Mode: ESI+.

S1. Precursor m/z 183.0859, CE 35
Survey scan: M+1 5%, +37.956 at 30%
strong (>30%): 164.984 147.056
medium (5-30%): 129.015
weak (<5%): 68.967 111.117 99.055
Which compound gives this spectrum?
The ion is C6H15O6+. This scan alone may not settle the call. Some main peaks are unassigned, so the spectrum may be mixed. RT 12.2 min.

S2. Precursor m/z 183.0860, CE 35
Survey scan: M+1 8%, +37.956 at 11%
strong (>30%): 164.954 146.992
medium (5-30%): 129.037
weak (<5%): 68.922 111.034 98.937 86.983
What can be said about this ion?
The ion is C6H15O6+. This scan alone may not settle the call. Some main peaks are unassigned, so the spectrum may be mixed. RT 12.6 min.

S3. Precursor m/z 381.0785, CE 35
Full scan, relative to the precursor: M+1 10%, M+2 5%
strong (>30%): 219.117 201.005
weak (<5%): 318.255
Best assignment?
Reads as inorganic or metal-containing ion. This scan alone may not settle the call. Confidence 0.78. RT 13.1 min.

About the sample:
Listed for the study as a whole: Petroselinum crispum, blank sample
MS platform: LTQ-FT (Thermo Fisher Scientific)
Sample metadata: organism: Petroselinum crispum; tissue: root; treatment: cultivation shelf grown; cultivar: Paramount
Title: LC-MS analysis of parsley
